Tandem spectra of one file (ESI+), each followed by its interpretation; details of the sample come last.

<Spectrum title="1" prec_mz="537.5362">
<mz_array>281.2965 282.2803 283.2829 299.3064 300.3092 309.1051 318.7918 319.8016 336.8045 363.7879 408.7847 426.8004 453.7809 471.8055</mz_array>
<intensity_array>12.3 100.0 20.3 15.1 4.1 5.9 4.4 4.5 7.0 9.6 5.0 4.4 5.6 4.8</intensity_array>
<annotation>"C18H37N2+" "C18H36NO+" "" "C18H39N2O+" "" "" "" "" "" "" "" "" "" ""</annotation>
</Spectrum>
[M+H]+ of C34H68N2O2; a weak lead is N-[2-(hexadecanoylamino)ethyl]hexadecanamide, CCCCCCCCCCCCCCCC(=O)NCCNC(=O)CCCCCCCCCCCCCCC or something close to it. Class: Fatty Acyls. Eluted at 10.1 min.
Chance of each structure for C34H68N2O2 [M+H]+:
- N-[2-(hexadecanoylamino)ethyl]hexadecanamide, CCCCCCCCCCCCCCCC(=O)NCCNC(=O)CCCCCCCCCCCCCCC 0.65
- none of these 0.35

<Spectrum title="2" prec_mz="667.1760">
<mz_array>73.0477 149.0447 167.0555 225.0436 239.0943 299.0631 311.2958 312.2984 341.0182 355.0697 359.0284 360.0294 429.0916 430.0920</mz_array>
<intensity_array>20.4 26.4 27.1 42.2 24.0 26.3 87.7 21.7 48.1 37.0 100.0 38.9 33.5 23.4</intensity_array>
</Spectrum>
Reads as siloxane background ion. Eluted at 9.5 min.

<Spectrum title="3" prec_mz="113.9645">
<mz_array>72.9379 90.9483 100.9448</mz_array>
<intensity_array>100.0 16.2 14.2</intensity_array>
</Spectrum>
Reads as inorganic or metal-containing ion. Eluted at 12.3 min.

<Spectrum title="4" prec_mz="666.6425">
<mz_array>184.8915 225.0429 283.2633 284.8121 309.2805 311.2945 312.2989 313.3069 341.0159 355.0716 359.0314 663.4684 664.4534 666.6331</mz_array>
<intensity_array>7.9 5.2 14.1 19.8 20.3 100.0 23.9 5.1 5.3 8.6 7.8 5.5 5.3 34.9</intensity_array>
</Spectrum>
Reads as siloxane background ion. A better scan would help confirm this. Eluted at 9.7 min.

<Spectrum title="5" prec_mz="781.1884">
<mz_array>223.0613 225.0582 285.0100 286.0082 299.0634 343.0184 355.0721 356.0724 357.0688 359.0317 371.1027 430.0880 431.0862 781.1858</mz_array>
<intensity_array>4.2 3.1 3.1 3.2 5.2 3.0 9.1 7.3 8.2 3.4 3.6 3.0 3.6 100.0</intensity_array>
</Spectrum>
Reads as siloxane background ion. A better scan would help confirm this. Eluted at 10.0 min.

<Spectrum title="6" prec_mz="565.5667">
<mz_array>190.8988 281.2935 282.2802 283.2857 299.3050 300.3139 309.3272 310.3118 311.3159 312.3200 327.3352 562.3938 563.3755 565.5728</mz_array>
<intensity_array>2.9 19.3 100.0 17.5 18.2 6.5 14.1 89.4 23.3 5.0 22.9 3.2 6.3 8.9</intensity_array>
<annotation>"" "" "C18H36NO+" "" "" "" "C20H41N2+" "C20H40NO+" "" "" "" "" "" "C36H73N2O2+ precursor"</annotation>
</Spectrum>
Tentative composition C36H73N2O2+. The call may need more than this one scan. Eluted at 10.5 min.
Chance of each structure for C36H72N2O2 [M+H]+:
- N-[2-(hexadecanoylamino)ethyl]octadecanamide, CCCCCCCCCCCCCCCCCC(=O)NCCNC(=O)CCCCCCCCCCCCCCC 0.11
- CCCCCCCCCCCCCCCC(=O)NCCN(CC)C(=O)CCCCCCCCCCCCCCC (in silico) 0.05
- none of these 0.84

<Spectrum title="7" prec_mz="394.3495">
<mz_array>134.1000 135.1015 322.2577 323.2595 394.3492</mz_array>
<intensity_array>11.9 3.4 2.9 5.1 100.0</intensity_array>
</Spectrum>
Composition C28H44N+; not identified further. A better scan would help confirm this. Eluted at 10.0 min.

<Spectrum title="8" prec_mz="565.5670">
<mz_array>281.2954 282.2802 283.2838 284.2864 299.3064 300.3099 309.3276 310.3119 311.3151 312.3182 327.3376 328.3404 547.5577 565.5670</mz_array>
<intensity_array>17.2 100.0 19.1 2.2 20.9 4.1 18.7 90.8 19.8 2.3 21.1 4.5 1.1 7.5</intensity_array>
<annotation>"C18H37N2+" "C18H36NO+" "" "" "C18H39N2O+" "" "C20H41N2+" "C20H40NO+" "" "" "C20H43N2O+" "" "" "C36H73N2O2+ precursor"</annotation>
</Spectrum>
[M+H]+ of C36H72N2O2; probably N-[2-(hexadecanoylamino)ethyl]octadecanamide, CCCCCCCCCCCCCCCCCC(=O)NCCNC(=O)CCCCCCCCCCCCCCC or a near isomer. Class: Fatty Acyls. Eluted at 10.0 min.
Chance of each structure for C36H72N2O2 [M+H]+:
- N-[2-(hexadecanoylamino)ethyl]octadecanamide, CCCCCCCCCCCCCCCCCC(=O)NCCNC(=O)CCCCCCCCCCCCCCC 0.73
- none of these 0.27

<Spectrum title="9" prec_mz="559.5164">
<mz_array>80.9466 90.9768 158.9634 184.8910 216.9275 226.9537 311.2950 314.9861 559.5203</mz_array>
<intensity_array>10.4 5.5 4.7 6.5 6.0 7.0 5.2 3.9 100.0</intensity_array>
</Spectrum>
Reads as inorganic or metal-containing ion. A better scan would help confirm this. Eluted at 12.1 min.

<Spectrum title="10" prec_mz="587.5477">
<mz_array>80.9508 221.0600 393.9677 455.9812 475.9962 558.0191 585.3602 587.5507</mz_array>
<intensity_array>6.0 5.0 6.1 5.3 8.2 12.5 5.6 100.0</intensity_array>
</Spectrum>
Composition C36H72N2NaO2+; not identified further. This ion alone may not settle the call. Eluted at 10.6 min.

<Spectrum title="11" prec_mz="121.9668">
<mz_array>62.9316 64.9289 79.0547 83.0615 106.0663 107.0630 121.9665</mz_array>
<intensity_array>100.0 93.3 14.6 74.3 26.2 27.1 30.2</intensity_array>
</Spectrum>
Reads as inorganic or metal-containing ion. A better scan would help confirm this. Eluted at 12.1 min.

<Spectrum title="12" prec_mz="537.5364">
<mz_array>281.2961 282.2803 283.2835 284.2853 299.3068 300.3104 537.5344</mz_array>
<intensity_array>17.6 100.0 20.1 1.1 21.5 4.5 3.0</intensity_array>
<annotation>"C18H37N2+" "C18H36NO+" "" "" "C18H39N2O+" "" "C34H69N2O2+ precursor"</annotation>
</Spectrum>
[M+H]+ of C34H68N2O2; a weak lead is N-[2-(hexadecanoylamino)ethyl]hexadecanamide, CCCCCCCCCCCCCCCC(=O)NCCNC(=O)CCCCCCCCCCCCCCC or something close to it. Class: Fatty Acyls. Eluted at 11.5 min.
Chance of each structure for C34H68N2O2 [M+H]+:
- N-[2-(hexadecanoylamino)ethyl]hexadecanamide, CCCCCCCCCCCCCCCC(=O)NCCNC(=O)CCCCCCCCCCCCCCC 0.68
- none of these 0.32

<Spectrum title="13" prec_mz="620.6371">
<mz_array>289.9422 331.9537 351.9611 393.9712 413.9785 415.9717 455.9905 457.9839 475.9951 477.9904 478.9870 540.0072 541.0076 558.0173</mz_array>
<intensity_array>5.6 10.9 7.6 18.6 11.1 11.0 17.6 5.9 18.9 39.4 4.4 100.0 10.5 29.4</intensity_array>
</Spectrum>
Reads as inorganic or metal-containing ion. Eluted at 9.9 min.

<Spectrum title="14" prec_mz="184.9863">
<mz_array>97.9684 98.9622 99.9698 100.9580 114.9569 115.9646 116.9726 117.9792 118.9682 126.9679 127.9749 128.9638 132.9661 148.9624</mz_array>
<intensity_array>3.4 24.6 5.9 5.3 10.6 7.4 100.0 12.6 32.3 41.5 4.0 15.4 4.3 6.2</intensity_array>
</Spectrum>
Reads as inorganic or metal-containing ion. Eluted at 12.2 min.

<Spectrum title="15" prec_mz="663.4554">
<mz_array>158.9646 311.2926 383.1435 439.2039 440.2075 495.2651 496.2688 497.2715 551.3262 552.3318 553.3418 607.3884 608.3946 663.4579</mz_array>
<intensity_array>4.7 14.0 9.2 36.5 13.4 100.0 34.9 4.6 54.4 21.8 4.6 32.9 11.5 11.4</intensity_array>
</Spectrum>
Tentative composition C42H64O4P+. This ion alone may not settle the call. Eluted at 11.3 min.

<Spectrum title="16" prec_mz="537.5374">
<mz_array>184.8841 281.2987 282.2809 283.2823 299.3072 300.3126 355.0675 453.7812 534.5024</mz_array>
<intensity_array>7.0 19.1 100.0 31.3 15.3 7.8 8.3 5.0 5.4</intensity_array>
<annotation>"" "C18H37N2+" "C18H36NO+" "" "C18H39N2O+" "" "" "" ""</annotation>
</Spectrum>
[M+H]+ of C34H68N2O2; a weak lead is N-[2-(hexadecanoylamino)ethyl]hexadecanamide, CCCCCCCCCCCCCCCC(=O)NCCNC(=O)CCCCCCCCCCCCCCC or something close to it. A better scan would help confirm this. Eluted at 9.5 min.
Chance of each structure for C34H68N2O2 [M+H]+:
- N-[2-(hexadecanoylamino)ethyl]hexadecanamide, CCCCCCCCCCCCCCCC(=O)NCCNC(=O)CCCCCCCCCCCCCCC 0.70
- none of these 0.30

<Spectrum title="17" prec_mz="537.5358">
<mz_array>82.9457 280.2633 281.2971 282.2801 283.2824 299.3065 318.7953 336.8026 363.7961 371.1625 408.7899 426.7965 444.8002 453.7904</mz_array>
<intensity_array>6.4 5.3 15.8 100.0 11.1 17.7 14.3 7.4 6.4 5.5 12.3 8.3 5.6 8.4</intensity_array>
<annotation>"" "C18H34NO+" "C18H37N2+" "C18H36NO+" "" "C18H39N2O+" "" "" "" "" "" "" "" ""</annotation>
</Spectrum>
[M+H]+ of C34H68N2O2; a weak lead is N-[2-(hexadecanoylamino)ethyl]hexadecanamide, CCCCCCCCCCCCCCCC(=O)NCCNC(=O)CCCCCCCCCCCCCCC or something close to it. Class: Fatty Acyls. Eluted at 11.1 min.
Chance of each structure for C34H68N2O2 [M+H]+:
- N-[2-(hexadecanoylamino)ethyl]hexadecanamide, CCCCCCCCCCCCCCCC(=O)NCCNC(=O)CCCCCCCCCCCCCCC 0.65
- none of these 0.35

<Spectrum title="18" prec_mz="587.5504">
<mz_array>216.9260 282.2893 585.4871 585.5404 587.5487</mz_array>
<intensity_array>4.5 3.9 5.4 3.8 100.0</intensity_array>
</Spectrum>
Reads as inorganic or metal-containing ion. A better scan would help confirm this. Eluted at 11.4 min.

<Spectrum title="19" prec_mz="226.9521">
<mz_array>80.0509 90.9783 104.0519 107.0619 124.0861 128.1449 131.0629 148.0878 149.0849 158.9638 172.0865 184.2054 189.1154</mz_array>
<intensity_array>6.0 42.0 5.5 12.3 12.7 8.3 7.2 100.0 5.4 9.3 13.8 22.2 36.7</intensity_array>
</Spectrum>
Reads as inorganic or metal-containing ion. A better scan would help confirm this. Eluted at 12.2 min.

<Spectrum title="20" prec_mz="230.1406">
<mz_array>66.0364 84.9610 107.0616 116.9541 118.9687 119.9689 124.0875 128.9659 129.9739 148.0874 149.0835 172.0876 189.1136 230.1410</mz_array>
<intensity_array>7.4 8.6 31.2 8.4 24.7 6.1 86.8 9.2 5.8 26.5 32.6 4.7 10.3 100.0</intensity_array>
<annotation>"" "" "C6H7N2+" "" "" "" "C6H10N3+" "" "" "C8H10N3+ (loss of C4H6N2)" "C7H9N4+ (loss of C5H7N)" "C10H10N3+ (loss of C2H6N2)" "C10H13N4+ (loss of C2H3N)" "C12H16N5+ precursor"</annotation>
</Spectrum>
Tentative composition C12H16N5+. A better scan would help confirm this. Eluted at 12.3 min.

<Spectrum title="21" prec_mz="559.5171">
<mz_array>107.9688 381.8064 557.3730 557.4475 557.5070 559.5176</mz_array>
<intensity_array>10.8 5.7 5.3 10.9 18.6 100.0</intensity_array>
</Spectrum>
Reads as inorganic or metal-containing ion. A better scan would help confirm this. Eluted at 11.2 min.

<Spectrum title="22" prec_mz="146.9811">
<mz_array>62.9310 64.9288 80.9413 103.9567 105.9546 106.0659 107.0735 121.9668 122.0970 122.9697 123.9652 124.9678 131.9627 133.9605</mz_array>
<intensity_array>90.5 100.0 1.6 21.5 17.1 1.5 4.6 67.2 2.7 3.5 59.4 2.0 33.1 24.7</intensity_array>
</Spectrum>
Reads as inorganic or metal-containing ion. Eluted at 12.2 min.

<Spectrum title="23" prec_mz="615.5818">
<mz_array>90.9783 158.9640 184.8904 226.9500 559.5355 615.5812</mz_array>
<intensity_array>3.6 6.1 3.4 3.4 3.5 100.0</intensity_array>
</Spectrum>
Composition C38H76N2NaO2+; not identified further. This ion alone may not settle the call. Eluted at 12.0 min.

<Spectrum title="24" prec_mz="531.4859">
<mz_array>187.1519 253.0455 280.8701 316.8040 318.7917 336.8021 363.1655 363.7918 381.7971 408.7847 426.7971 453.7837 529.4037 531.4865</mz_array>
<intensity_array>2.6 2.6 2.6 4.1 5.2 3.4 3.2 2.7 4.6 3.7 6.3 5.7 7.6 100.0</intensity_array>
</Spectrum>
Composition C32H64N2NaO2+; not identified further. This ion alone may not settle the call. Eluted at 10.7 min.

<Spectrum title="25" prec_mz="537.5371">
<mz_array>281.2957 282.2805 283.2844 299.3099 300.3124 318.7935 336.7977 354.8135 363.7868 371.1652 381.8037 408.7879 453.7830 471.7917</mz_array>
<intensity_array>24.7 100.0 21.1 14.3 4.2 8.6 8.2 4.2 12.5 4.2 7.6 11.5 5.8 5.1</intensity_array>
<annotation>"C18H37N2+" "C18H36NO+" "" "" "" "" "" "" "" "" "" "" "" ""</annotation>
</Spectrum>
[M+H]+ of C34H68N2O2; a weak lead is N-[2-(hexadecanoylamino)ethyl]hexadecanamide, CCCCCCCCCCCCCCCC(=O)NCCNC(=O)CCCCCCCCCCCCCCC or something close to it. Class: Fatty Acyls. A better scan would help confirm this. Eluted at 10.6 min.
Chance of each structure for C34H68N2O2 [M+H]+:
- N-[2-(hexadecanoylamino)ethyl]hexadecanamide, CCCCCCCCCCCCCCCC(=O)NCCNC(=O)CCCCCCCCCCCCCCC 0.68
- none of these 0.32

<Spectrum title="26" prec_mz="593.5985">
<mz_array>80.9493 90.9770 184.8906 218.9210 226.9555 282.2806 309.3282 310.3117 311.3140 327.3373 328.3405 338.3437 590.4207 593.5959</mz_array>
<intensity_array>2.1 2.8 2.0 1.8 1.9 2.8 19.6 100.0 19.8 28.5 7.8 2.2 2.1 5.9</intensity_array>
<annotation>"" "" "" "" "" "" "C20H41N2+" "C20H40NO+" "" "C20H43N2O+" "" "" "" "C38H77N2O2+ precursor"</annotation>
</Spectrum>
[M+H]+ of C38H76N2O2; probably CCCCCCCCCCCCCCCCCC(=O)NCCNC(=O)CCCCCCCCCCCCCCCCC or a near isomer. Class: Fatty Acyls. Eluted at 12.1 min.
Chance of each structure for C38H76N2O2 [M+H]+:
- CCCCCCCCCCCCCCCCCC(=O)NCCNC(=O)CCCCCCCCCCCCCCCCC 0.75
- none of these 0.25

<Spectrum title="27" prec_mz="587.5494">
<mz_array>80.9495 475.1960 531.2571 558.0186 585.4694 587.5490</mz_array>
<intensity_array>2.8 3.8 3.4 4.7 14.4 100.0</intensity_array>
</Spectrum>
Composition C36H72N2NaO2+; not identified further. This ion alone may not settle the call. Eluted at 9.9 min.

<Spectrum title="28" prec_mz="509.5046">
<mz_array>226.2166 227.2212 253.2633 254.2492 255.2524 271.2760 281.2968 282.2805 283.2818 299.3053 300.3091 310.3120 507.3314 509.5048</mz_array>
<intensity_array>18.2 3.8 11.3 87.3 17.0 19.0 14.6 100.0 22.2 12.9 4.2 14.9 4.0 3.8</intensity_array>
<annotation>"C14H28NO+" "" "" "C16H32NO+" "" "C16H35N2O+" "C18H37N2+" "C18H36NO+" "" "C18H39N2O+" "" "C20H40NO+" "" "C32H65N2O2+ precursor"</annotation>
</Spectrum>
[M+H]+ of C32H64N2O2; a weak lead is N-[2-(tetradecanoylamino)ethyl]hexadecanamide, CCCCCCCCCCCCCCCC(=O)NCCNC(=O)CCCCCCCCCCCCC or something close to it. Class: Fatty Acyls. Eluted at 10.7 min.
Chance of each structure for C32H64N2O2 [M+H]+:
- N-[2-(tetradecanoylamino)ethyl]hexadecanamide, CCCCCCCCCCCCCCCC(=O)NCCNC(=O)CCCCCCCCCCCCC 0.50
- none of these 0.50

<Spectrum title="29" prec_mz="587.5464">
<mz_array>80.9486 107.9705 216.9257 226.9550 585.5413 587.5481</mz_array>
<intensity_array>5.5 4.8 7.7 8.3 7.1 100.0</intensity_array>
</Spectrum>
Reads as inorganic or metal-containing ion. A better scan would help confirm this. Eluted at 12.0 min.

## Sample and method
Source: Acinonyx jubatus
Mass spectrometer: maXis
Sample: extract: 50% methanol; material: feces; method: C18 UHPLC, maXis Q-TOF, positive mode; treatment: diet transition phase 2
Dataset: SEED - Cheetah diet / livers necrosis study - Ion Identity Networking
